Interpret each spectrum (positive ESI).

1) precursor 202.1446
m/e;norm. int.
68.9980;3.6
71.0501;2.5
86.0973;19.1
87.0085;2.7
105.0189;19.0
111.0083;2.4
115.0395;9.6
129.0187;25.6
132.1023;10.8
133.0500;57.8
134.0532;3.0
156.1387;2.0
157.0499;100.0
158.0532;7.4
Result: Best ion formula, uncertain: C10H20NO3+. The call may need more than this one scan. Some main peaks are unassigned, so the spectrum may be mixed. tR 443 s.

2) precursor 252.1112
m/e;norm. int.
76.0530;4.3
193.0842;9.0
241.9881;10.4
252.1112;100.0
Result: Composition C13H15N3NaO+; not identified further. Another ion of the same compound would help confirm this. tR 448 s.

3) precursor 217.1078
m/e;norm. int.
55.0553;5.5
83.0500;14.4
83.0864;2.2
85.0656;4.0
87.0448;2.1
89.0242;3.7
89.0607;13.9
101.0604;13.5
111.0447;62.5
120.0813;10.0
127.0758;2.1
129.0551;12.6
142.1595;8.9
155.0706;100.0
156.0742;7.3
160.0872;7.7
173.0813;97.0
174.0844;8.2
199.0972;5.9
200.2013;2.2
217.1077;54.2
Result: Candidate ion formulas, none certain: C10H17O5+ (54% of fragment height). Top candidate: [M+H]+ of C10H16O5. Assuming C10H17O5+: main product ions: 199.0972 C10H15O4+, 173.0813 C8H13O4+, 155.0706 C8H11O3+, 129.0551 C6H9O3+, 111.0447 C6H7O2+, 101.0604 C5H9O2+, 89.0607 C4H9O2+, 83.0500 C5H7O+, 55.0553 C4H7+. tR 452 s.

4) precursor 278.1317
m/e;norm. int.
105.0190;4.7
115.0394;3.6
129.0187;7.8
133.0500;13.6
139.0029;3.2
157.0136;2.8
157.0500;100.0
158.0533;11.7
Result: Unassigned. tR 470 s.

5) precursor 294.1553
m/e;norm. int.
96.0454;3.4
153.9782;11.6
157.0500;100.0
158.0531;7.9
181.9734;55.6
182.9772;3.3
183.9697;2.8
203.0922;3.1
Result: [M+NH4]+ of C12H20O7; best candidate, uncertain: Triethyl citrate, CCOC(=O)CC(O)(CC(=O)OCC)C(=O)OCC. Likely class: Carboxylic acids and derivatives. tR 472 s.
Chance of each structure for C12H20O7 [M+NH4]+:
Triethyl citrate, CCOC(=O)CC(O)(CC(=O)OCC)C(=O)OCC, p=68%
other, p=32%

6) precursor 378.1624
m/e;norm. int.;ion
278.1098;1.7;C17H13FN3+
332.1569;32.5;C21H19FN3+ loss of CH2O2
333.1602;7.2;
334.1629;0.8;
378.1624;100.0;C22H21FN3O2+ precursor
Result: Best ion formula, uncertain: C22H21FN3O2+. tR 477 s.

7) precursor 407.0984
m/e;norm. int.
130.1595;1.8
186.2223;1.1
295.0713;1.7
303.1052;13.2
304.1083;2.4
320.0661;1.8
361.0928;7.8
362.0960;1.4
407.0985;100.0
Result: Precursor loses CH2O2 to 361.0928. By mass alone: 130.1595 C8H20N+. tR 481 s.

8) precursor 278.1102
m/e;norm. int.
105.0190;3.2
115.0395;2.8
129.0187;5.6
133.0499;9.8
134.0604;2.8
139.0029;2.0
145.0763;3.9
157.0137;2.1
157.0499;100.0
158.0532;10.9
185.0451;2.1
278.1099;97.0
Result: By mass alone: 133.0499 C5H9O4+, 129.0187 C5H5O4+. tR 483 s.

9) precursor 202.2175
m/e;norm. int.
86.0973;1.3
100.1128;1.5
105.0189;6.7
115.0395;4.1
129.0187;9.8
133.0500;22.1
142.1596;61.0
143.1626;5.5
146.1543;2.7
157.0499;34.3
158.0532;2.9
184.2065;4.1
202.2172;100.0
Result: Likely formula C12H27NO ([M+H]+, ion C12H28NO+). tR 486 s.

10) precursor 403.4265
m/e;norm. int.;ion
142.1595;10.9;C9H20N+
202.2173;100.0;C12H28NO+
203.2206;10.4;
Result: Best ion formula, uncertain: C24H55N2O2+. Another ion of the same compound would help confirm this. tR 486 s.

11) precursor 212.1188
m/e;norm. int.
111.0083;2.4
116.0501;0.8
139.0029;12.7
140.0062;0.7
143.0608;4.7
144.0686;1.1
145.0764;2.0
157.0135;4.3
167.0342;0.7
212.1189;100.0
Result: By mass alone: 145.0764 C9H9N2+, 143.0608 C9H7N2+, 116.0501 C8H6N+. tR 489 s.

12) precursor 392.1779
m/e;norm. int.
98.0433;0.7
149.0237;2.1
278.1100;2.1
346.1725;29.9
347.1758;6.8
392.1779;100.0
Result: Candidate ion formulas, none certain: C23H23FN3O2+ (80% of fragment height). Top candidate: [M+H]+ of C23H22FN3O2. Assuming C23H23FN3O2+: fragments: 346.1725 C22H21FN3+, 278.1100 C17H13FN3+. Precursor loses CH2O2 to 346.1725. tR 491 s.

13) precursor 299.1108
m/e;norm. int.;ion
58.0662;4.1;
84.0817;0.9;
86.0609;3.5;
109.1018;1.7;C8H13+
123.1174;6.5;C9H15+
140.1442;1.5;
191.9540;1.0;
204.9507;1.2;
206.9483;1.0;
211.0582;11.4;C8H12NaO5+ loss of C4H8O2
225.0741;4.7;C9H14NaO5+ loss of C3H6O2
245.8713;0.8;
251.9785;1.7;
260.1107;0.9;
269.3286;0.8;
270.0219;0.8;
271.0791;6.7;C10H16NaO7+ loss of C2H4
283.0869;5.0;
284.9840;1.0;
297.1138;4.4;
299.1109;100.0;C12H20NaO7+ precursor
Result: Tentatively Triethyl citrate, CCOC(=O)CC(O)(CC(=O)OCC)C(=O)OCC or a related isomer (C12H20O7, [M+Na]+). Likely class: Carboxylic acids and derivatives. tR 515 s.
Chance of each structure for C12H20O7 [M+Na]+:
Triethyl citrate, CCOC(=O)CC(O)(CC(=O)OCC)C(=O)OCC, p=33%
other, p=67%

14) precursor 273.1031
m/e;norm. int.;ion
245.1082;1.2;C17H13N2+ loss of CO
255.0924;1.1;C18H11N2+ loss of H2O
258.0803;0.7;C17H10N2O+•
273.1028;100.0;C18H13N2O+ precursor
Result: Likely formula C18H12N2O ([M+H]+, ion C18H13N2O+). tR 517 s.
Chance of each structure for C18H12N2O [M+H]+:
5,7-dihydroindolo[2,3-b]carbazol-6-ol, Oc1c2[nH]c3ccccc3c2cc2c1[nH]c1ccccc12, p=24%
11,12-dihydroindolo[2,3-a]carbazol-5-ol, Oc1cc2c3ccccc3[nH]c2c2[nH]c3ccccc3c12, p=22%
O=C1C2=C3Nc4ccccc4C3C=CN2c2ccccc21, p=14%
3-(quinolin-8-ylmethylidene)-1H-indol-2-one, O=C1Nc2ccccc2C1=Cc1cccc2cccnc12, p=5%
other, p=35%

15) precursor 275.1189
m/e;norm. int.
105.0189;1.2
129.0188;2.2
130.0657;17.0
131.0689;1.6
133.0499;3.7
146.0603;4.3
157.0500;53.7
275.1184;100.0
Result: By mass alone: 130.0657 C9H8N+. tR 528 s.

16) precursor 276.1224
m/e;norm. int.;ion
105.0189;2.3;
115.0395;2.6;
129.0186;4.3;C5H5O4+
130.0656;22.3;C9H8N+
131.0688;2.5;
133.0499;7.6;C5H9O4+
146.0603;5.4;C9H8NO+
157.0137;2.0;
157.0499;100.0;
158.0532;4.1;
185.0450;2.0;
276.1219;28.4;C13H19NNaO4+ precursor
Result: Best ion formula, uncertain: C13H19NNaO4+. tR 528 s.

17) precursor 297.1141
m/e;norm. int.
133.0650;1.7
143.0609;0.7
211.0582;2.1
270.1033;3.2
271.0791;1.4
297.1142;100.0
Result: Precursor loses HCN to 270.1033. By mass alone: 143.0609 C9H7N2+, 133.0650 C9H9O+. tR 534 s.

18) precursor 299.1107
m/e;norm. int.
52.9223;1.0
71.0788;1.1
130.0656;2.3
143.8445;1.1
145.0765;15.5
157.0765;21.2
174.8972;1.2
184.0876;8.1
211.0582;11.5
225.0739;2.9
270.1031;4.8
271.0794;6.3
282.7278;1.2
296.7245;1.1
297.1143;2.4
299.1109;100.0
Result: Best ion formula, uncertain: C12H20NaO7+. tR 537 s.

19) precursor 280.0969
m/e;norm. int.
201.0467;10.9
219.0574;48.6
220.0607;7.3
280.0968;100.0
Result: Best ion formula, uncertain: C18H16OP+. The selected precursor is its M+1 isotope peak. tR 537 s.

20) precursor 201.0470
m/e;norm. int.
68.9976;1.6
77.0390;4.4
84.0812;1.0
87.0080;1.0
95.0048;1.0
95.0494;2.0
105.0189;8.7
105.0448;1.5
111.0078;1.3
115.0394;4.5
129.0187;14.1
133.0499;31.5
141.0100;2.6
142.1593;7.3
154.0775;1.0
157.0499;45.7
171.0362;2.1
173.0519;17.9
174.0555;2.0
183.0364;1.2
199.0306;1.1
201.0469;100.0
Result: Best ion formula, uncertain: C12H10OP+. This scan alone may not settle the call. tR 539 s.

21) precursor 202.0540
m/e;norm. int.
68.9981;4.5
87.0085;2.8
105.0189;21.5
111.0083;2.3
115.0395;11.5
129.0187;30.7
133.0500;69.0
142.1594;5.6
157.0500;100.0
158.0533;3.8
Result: By mass alone: 115.0395 C5H7O3+. tR 543 s.

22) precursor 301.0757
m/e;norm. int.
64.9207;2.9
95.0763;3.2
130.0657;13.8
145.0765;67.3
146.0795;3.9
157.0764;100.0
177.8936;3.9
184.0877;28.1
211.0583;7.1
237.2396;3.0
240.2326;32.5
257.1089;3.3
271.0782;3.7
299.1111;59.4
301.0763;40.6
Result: Best ion formula, uncertain: C18H15NaOP+. Another ion of the same compound would help confirm this. tR 549 s.

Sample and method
Source: Homo sapiens
MS platform: Q Exactive
Time: 0.16 h
Material: cultured cells
Treatment: untreated
Data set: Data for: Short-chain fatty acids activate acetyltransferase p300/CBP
